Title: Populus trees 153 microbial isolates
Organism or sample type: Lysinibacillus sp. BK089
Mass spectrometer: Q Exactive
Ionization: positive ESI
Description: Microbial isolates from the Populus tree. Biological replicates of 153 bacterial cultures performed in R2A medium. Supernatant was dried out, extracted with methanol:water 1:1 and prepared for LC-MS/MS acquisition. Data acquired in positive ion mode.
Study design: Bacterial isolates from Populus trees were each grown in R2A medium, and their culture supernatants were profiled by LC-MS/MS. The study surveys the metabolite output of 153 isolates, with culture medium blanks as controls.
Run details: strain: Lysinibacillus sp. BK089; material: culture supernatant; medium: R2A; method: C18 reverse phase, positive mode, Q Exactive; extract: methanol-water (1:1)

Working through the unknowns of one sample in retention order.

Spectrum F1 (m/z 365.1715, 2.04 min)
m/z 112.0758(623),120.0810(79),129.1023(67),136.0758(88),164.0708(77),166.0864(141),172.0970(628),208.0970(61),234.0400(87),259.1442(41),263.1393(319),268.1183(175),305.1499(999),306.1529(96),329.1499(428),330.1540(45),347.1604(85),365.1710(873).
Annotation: Best ion formula, uncertain: C18H25N2O6+. A better scan would help confirm this. Estimated probability 0.73.
Fragment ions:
112.0758 C6H10NO+
136.0758 C8H10NO+
164.0708 C9H10NO2+
166.0864 C9H12NO2+
172.0970 C8H14NO3+
208.0970 C11H14NO3+
234.0400 C11H8NO5+
259.1442 C15H19N2O2+
263.1393 C14H19N2O3+
268.1183 C13H18NO5+ loss of C5H7NO
305.1499 C16H21N2O4+ loss of C2H4O2
329.1499 C18H21N2O4+ loss of 2 H2O
347.1604 C18H23N2O5+ loss of H2O
365.1710 precursor

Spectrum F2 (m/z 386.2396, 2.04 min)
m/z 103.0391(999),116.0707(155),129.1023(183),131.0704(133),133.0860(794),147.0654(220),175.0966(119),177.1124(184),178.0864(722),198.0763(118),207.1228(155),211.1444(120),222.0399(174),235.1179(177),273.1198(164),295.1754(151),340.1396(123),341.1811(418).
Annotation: Best ion formula, uncertain: C16H36NO9+. Estimated probability 0.75.
Fragment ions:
103.0391 C4H7O3+
131.0704 C6H11O3+
133.0860 C6H13O3+
147.0654 C6H11O4+
175.0966 C8H15O4+
177.1124 C8H17O4+
178.0864 C10H12NO2+
198.0763 C9H12NO4+
207.1228 C9H19O5+
295.1754 C13H27O7+ loss of C3H9NO2
341.1811 C14H29O9+ loss of C2H7N

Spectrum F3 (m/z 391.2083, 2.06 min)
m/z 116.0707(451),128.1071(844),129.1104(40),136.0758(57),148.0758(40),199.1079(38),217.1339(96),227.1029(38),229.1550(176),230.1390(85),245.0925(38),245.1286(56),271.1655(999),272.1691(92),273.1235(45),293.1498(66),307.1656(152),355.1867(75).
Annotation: Likely formula C17H30N2O8 ([M+H]+, ion C17H31N2O8+). A better scan would help confirm this. Estimated probability 0.81.
Fragment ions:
116.0707 C5H10NO2+
128.1071 C7H14NO+
136.0758 C8H10NO+
148.0758 C9H10NO+
229.1550 C11H21N2O3+
230.1390 C11H20NO4+
245.1286 C14H17N2O2+
271.1655 C13H23N2O4+
273.1235 C15H17N2O3+
293.1498 C15H21N2O4+ loss of C2H10O4
307.1656 C16H23N2O4+ loss of CH8O4
355.1867 C17H27N2O6+ loss of 2 H2O

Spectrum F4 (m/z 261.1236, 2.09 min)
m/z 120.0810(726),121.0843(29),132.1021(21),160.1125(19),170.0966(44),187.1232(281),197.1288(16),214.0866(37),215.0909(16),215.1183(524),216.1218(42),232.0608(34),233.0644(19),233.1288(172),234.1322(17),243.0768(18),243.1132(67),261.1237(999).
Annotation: Likely cyclo(-L-Phe-D-6-Hyp), O=C1C(Cc2ccccc2)N=C(O)C2(O)CCCN12 or a close isomer (C14H16N2O3, [M+H]+). Likely class: Carboxylic acids and derivatives. Estimated probability 0.71.
Fragment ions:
170.0966 C12H12N+ loss of C2H5NO3
187.1232 C12H15N2+ loss of C2H2O3
214.0866 C13H12NO2+ loss of CH5NO
215.1183 C13H15N2O+ loss of CH2O2
233.1288 C13H17N2O2+ loss of CO
243.1132 C14H15N2O2+ loss of H2O
261.1237 precursor
Chance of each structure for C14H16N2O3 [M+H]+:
cyclo(Phe-4-Hyp), O=C1C(Cc2ccccc2)N=C(O)C2CC(O)CN12 0.30
cyclo(-L-Phe-D-6-Hyp), O=C1C(Cc2ccccc2)N=C(O)C2(O)CCCN12 0.22
O=C1NC(Cc2ccccc2)C(=O)N2CCC(O)C12 0.08
3S-hydroxylcyclo(S-Pro-S-Phe), O=C1NC(Cc2ccccc2)C(=O)N2C(O)CCC12 0.06
other 0.34

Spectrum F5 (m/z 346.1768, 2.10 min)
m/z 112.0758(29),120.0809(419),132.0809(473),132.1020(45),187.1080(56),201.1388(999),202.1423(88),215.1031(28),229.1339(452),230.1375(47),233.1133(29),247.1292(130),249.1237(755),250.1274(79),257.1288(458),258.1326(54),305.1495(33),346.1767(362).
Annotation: Best ion formula, uncertain: C18H24N3O4+. This ion alone may not settle the call. Estimated probability 0.68.
Fragment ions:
132.0809 C9H10N+
132.1020 C6H14NO2+
187.1080 C8H15N2O3+
201.1388 C13H17N2+
229.1339 C14H17N2O+
249.1237 C13H17N2O3+ loss of C5H7NO
257.1288 C15H17N2O2+ loss of C3H7NO2
346.1767 precursor

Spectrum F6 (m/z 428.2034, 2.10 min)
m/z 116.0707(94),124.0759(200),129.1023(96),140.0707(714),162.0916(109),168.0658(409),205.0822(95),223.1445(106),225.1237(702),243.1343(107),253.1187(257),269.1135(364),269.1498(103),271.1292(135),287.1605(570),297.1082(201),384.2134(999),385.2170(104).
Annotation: Best ion formula, uncertain: C19H30N3O8+. This ion alone may not settle the call. Estimated probability 0.69.
Fragment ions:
116.0707 C5H10NO2+
124.0759 C7H10NO+
140.0707 C7H10NO2+
162.0916 C10H12NO+
168.0658 C8H10NO3+
205.0822 C7H13N2O5+
223.1445 C12H19N2O2+
225.1237 C11H17N2O3+
243.1343 C11H19N2O4+
253.1187 C12H17N2O4+
269.1135 C12H17N2O5+
269.1498 C13H21N2O4+
271.1292 C12H19N2O5+
287.1605 C13H23N2O5+
297.1082 C13H17N2O6+
384.2134 C18H30N3O6+ loss of CO2

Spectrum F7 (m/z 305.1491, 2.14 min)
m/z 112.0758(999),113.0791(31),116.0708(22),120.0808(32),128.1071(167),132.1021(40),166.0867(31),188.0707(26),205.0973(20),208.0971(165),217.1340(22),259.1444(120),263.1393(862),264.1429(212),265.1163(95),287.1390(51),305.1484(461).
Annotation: Best ion formula, uncertain: C16H21N2O4+. Possibly formed in the source. Estimated probability 0.76.
Fragment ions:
112.0758 C6H10NO+
128.1071 C7H14NO+
132.1021 C6H14NO2+
208.0971 C11H14NO3+ loss of C5H7NO
259.1444 C15H19N2O2+ loss of CH2O2
263.1393 C14H19N2O3+ loss of C2H2O
287.1390 C16H19N2O3+ loss of H2O
305.1484 precursor

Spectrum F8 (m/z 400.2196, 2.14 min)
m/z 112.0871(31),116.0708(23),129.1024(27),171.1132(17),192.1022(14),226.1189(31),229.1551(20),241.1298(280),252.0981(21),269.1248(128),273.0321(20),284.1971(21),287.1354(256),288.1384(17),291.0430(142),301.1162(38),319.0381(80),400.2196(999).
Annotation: Best ion formula, uncertain: C17H30N5O6+. This ion alone may not settle the call. Estimated probability 0.79.
Fragment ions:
112.0871 C5H10N3+
116.0708 C5H10NO2+
171.1132 C8H15N2O2+
192.1022 C11H14NO2+
226.1189 C10H16N3O3+
229.1551 C11H21N2O3+
241.1298 C10H17N4O3+
252.0981 C11H14N3O4+
269.1248 C11H17N4O4+
284.1971 C14H26N3O3+
287.1354 C11H19N4O5+
400.2196 precursor

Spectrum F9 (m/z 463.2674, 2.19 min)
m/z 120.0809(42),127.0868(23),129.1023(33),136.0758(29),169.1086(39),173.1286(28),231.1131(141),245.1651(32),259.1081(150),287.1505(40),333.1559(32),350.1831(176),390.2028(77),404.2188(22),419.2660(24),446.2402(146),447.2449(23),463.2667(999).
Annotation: Likely formula C22H34N6O5 ([M+H]+, ion C22H35N6O5+). Estimated probability 0.72.
Fragment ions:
127.0868 C6H11N2O+
136.0758 C8H10NO+
169.1086 C7H13N4O+
173.1286 C8H17N2O2+
231.1131 C13H15N2O2+
245.1651 C15H21N2O+
259.1081 C14H15N2O3+
287.1505 C15H19N4O2+
333.1559 C16H21N4O4+
350.1831 C16H24N5O4+
390.2028 C20H28N3O5+ loss of C2H7N3
404.2188 C21H30N3O5+ loss of CH5N3
446.2402 C22H32N5O5+ loss of NH3
463.2667 precursor

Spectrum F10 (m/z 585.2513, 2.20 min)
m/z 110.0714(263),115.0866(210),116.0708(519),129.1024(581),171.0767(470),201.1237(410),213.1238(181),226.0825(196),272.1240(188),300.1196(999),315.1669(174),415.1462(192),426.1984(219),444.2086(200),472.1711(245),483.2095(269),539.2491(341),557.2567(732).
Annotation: Losses from the precursor: CO to 557.2567. Low-mass fragments fit 171.0767 C7H11N2O3+, 116.0708 C5H10NO2+, 115.0866 C5H11N2O+, 110.0714 C5H8N3+. Often a marker: 110.0714 (histidine immonium); isomers are possible. Tentative formulas, best first: C24H37N6O11+, score 0.16.

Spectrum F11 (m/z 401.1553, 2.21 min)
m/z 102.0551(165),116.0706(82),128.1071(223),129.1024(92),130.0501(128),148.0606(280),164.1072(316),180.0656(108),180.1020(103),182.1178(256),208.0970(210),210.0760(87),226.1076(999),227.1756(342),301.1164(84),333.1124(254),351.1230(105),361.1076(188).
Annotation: Likely formula C17H24N2O9 ([M+H]+, ion C17H25N2O9+). A better scan would help confirm this. Estimated probability 0.80.
Fragment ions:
102.0551 C4H8NO2+
116.0706 C5H10NO2+
128.1071 C7H14NO+
130.0501 C5H8NO3+
148.0606 C5H10NO4+
164.1072 C10H14NO+
180.0656 C9H10NO3+
180.1020 C10H14NO2+
182.1178 C10H16NO2+
208.0970 C11H14NO3+
210.0760 C10H12NO4+
226.1076 C11H16NO4+

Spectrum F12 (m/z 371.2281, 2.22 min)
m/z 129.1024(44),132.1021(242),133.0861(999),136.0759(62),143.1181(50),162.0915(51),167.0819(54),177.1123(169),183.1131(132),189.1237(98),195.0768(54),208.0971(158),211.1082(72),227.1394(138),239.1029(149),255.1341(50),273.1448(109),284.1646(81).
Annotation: Best ion formula, uncertain: C16H35O9+. A better scan would help confirm this. Estimated probability 0.79.
Fragment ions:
133.0861 C6H13O3+
177.1123 C8H17O4+

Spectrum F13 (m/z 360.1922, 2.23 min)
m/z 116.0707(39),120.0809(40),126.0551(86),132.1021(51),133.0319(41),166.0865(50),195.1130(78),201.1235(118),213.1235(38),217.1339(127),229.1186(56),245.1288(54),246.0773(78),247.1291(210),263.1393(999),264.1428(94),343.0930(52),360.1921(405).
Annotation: [M+H]+ of C19H25N3O4; a weak lead is Pro-Pro-Phe, O=C(O)C(Cc1ccccc1)NC(=O)C1CCCN1C(=O)C1CCCN1 or something close to it. Likely class: Polypeptides. Estimated probability 0.53.
Fragment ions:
126.0551 C6H8NO2+
132.1021 C6H14NO2+
166.0865 C9H12NO2+
195.1130 C10H15N2O2+
201.1235 C9H17N2O3+
217.1339 C13H17N2O+
229.1186 C10H17N2O4+
245.1288 C14H17N2O2+
246.0773 C13H12NO4+
263.1393 C14H19N2O3+ loss of C5H7NO
360.1921 precursor
Chance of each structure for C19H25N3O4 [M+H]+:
Pro-Pro-Phe, O=C(O)C(Cc1ccccc1)NC(=O)C1CCCN1C(=O)C1CCCN1 0.53
Pro-Phe-Pro, O=C(NC(Cc1ccccc1)C(=O)N1CCCC1C(=O)O)C1CCCN1 0.07
Phe-Pro-Pro, NC(Cc1ccccc1)C(=O)N1CCCC1C(=O)N1CCCC1C(=O)O 0.03
other 0.37

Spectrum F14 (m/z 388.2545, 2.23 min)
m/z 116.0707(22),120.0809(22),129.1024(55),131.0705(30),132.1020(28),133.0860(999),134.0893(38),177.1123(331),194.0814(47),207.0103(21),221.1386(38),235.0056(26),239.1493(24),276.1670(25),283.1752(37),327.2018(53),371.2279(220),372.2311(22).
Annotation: Likely Octaethylene glycol, OCCOCCOCCOCCOCCOCCOCCOCCO (C16H34O9, [M+NH4]+). Estimated probability 0.90.
Fragment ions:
133.0860 C6H13O3+ (*CCOCCOCCO)
177.1123 C8H17O4+ (*CCOCCOCCOCCO)
194.0814 C10H12NO3+
327.2018 C14H31O8+ (*OCCOCCOCCOCCOCCOCCOCCO)
371.2279 C16H35O9+ loss of NH3
Chance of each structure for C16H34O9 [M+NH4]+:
Octaethylene glycol, OCCOCCOCCOCCOCCOCCOCCOCCO 0.90
other 0.10

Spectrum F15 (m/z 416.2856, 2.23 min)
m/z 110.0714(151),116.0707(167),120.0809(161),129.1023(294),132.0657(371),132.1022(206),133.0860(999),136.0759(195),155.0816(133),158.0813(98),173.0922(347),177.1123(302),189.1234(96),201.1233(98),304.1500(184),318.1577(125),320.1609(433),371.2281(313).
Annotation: Best ion formula, uncertain: C18H42NO9+. Likely class: Organooxygen compounds. A better scan would help confirm this. Estimated probability 0.89.
Fragment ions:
133.0860 C6H13O3+
158.0813 C7H12NO3+
177.1123 C8H17O4+
371.2281 C16H35O9+ loss of C2H7N

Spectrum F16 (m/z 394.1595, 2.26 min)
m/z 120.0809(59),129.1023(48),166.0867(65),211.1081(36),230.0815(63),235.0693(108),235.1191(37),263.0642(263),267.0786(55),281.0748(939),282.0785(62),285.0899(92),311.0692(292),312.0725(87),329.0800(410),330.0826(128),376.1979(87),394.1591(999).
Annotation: Best ion formula, uncertain: C16H25N3NaO7+. Estimated probability 0.58.
Fragment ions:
166.0867 C9H12NO2+
230.0815 C13H12NO3+
235.0693 C9H12N2NaO4+
263.0642 C10H12N2NaO5+
281.0748 C10H14N2NaO6+
394.1591 precursor

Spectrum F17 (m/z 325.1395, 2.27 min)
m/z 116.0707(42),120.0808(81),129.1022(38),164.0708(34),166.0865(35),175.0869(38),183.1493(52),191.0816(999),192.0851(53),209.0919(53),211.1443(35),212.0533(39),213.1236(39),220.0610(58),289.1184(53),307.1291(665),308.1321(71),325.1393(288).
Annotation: [M+H]+ of C15H20N2O6; best candidate, uncertain: Quinoxalinedione + 2Methyl +, Cc1cc2[nH]c(=O)c(=O)n(CC(O)C(O)C(O)CO)c2cc1C. Estimated probability 0.55.
Fragment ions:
116.0707 C5H10NO2+
191.0816 C10H11N2O2+
209.0919 C10H13N2O3+
220.0610 C11H10NO4+
289.1184 C15H17N2O4+ loss of 2 H2O
307.1291 C15H19N2O5+ loss of H2O
325.1393 precursor
Chance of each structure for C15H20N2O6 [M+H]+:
Quinoxalinedione + 2Methyl +, Cc1cc2[nH]c(=O)c(=O)n(CC(O)C(O)C(O)CO)c2cc1C 0.55
CC1NC(=O)c2ccccc2N(CC(O)C(O)C(O)CO)C1=O 0.04
Cc1cc2[nH]c(=O)c(=O)[nH]c2c(CC(O)C(O)C(O)CO)c1C 0.04
other 0.37

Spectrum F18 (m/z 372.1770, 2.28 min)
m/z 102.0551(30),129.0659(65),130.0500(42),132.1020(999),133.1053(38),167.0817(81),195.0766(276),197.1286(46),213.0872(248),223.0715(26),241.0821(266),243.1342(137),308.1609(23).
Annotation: Likely formula C16H25N3O7 ([M+H]+, ion C16H26N3O7+). Estimated probability 0.73.
Fragment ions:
129.0659 C5H9N2O2+
130.0500 C5H8NO3+
132.1020 C6H14NO2+
167.0817 C8H11N2O2+
195.0766 C9H11N2O3+
197.1286 C10H17N2O2+
213.0872 C9H13N2O4+
241.0821 C10H13N2O5+
243.1342 C11H19N2O4+
Chance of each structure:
Glu-Glu-Ile, CCC(C)C(NC(=O)C(CCC(=O)O)NC(=O)C(N)CCC(=O)O)C(=O)O as [M+H-H2O]+ 0.05
Glu-Glu-Leu, CC(C)CC(NC(=O)C(CCC(=O)O)NC(=O)C(N)CCC(=O)O)C(=O)O as [M+H-H2O]+ 0.04
CCC(C)C(NC(=O)C(CCC(=O)O)NC(=O)C1CCC(=O)N1)C(=O)O as [M+H]+ (in silico) 0.04
other 0.87

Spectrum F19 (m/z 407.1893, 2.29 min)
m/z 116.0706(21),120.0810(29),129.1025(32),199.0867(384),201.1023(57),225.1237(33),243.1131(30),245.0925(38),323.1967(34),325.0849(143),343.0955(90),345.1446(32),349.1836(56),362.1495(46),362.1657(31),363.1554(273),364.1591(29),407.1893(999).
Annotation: Best ion formula, uncertain: C17H28N4NaO6+. This ion alone may not settle the call.

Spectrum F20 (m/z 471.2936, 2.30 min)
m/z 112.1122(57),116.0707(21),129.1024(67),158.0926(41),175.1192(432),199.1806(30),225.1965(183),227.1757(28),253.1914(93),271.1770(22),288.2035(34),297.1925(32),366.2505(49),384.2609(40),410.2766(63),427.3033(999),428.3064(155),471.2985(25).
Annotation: Losses from the precursor: CO2 to 427.3033. Low-mass fragments fit 112.1122 C7H14N+.

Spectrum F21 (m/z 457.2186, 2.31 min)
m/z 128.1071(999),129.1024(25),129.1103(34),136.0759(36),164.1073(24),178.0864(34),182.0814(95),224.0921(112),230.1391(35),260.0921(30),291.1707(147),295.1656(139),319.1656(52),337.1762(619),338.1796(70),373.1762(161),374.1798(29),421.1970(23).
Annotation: Best ion formula, uncertain: C21H33N2O9+. Estimated probability 0.61.
Fragment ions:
128.1071 C7H14NO+
182.0814 C9H12NO3+
224.0921 C11H14NO4+
291.1707 C16H23N2O3+
295.1656 C15H23N2O4+
319.1656 C17H23N2O4+
337.1762 C17H25N2O5+
373.1762 C20H25N2O5+ loss of CH8O4

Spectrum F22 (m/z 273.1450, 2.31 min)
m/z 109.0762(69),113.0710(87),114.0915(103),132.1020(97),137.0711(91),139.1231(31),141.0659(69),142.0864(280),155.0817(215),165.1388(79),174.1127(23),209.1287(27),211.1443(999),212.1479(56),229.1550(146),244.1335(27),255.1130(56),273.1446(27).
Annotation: Best ion formula, uncertain: C12H21N2O5+. Likely class: Carboxylic acids and derivatives. Possibly formed in the source. Estimated probability 0.85.
Fragment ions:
109.0762 C6H9N2+
113.0710 C5H9N2O+
114.0915 C6H12NO+
132.1020 C6H14NO2+
137.0711 C7H9N2O+
141.0659 C6H9N2O2+
142.0864 C7H12NO2+
155.0817 C7H11N2O2+
165.1388 C10H17N2+
211.1443 C11H19N2O2+ loss of CH2O3
229.1550 C11H21N2O3+ loss of CO2
273.1446 precursor

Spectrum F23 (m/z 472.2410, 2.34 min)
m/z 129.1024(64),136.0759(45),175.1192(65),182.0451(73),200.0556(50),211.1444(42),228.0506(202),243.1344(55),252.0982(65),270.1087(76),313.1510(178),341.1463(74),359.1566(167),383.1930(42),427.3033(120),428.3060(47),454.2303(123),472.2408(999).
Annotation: Likely formula C20H33N5O8 ([M+H]+, ion C20H34N5O8+). A better scan would help confirm this. Estimated probability 0.70.
Fragment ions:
136.0759 C8H10NO+
175.1192 C6H15N4O2+
182.0451 C8H8NO4+
200.0556 C8H10NO5+
211.1444 C11H19N2O2+
228.0506 C9H10NO6+
243.1344 C11H19N2O4+
252.0982 C11H14N3O4+
270.1087 C11H16N3O5+
313.1510 C13H21N4O5+
341.1463 C14H21N4O6+
359.1566 C14H23N4O7+
383.1930 C17H27N4O6+ loss of C3H7NO2
454.2303 C20H32N5O7+ loss of H2O
472.2408 precursor

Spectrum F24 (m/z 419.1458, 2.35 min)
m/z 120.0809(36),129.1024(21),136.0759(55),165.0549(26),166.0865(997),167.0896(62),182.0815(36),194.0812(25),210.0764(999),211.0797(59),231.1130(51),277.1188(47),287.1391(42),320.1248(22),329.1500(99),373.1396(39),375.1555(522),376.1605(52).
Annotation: Best ion formula, uncertain: C20H23N2O8+. Estimated probability 0.55.
Fragment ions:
136.0759 C8H10NO+
166.0865 C9H12NO2+
210.0764 C10H12NO4+
231.1130 C13H15N2O2+
277.1188 C14H17N2O4+
287.1391 C16H19N2O3+
329.1500 C18H21N2O4+ loss of C2H2O4
375.1555 C19H23N2O6+ loss of CO2

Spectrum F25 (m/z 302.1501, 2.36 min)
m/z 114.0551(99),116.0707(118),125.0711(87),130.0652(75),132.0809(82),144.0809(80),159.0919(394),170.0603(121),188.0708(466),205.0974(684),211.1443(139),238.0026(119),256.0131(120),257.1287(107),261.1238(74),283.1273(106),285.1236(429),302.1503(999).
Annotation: [M+H]+ of C16H19N3O3; a weak lead is prolyltryptophan, O=C(O)C(Cc1c[nH]c2ccccc12)NC(=O)C1CCCN1 or something close to it. Estimated probability 0.51.
Fragment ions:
114.0551 C5H8NO2+
116.0707 C5H10NO2+
125.0711 C6H9N2O+
130.0652 C9H8N+
132.0809 C9H10N+
144.0809 C10H10N+
159.0919 C10H11N2+
170.0603 C11H8NO+
188.0708 C11H10NO2+
205.0974 C11H13N2O2+ loss of C5H7NO
257.1287 C15H17N2O2+ loss of CH3NO
261.1238 C14H17N2O3+ loss of C2H3N
285.1236 C16H17N2O3+ loss of NH3
302.1503 precursor
Chance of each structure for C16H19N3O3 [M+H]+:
prolyltryptophan, O=C(O)C(Cc1c[nH]c2ccccc12)NC(=O)C1CCCN1 0.35
other 0.65
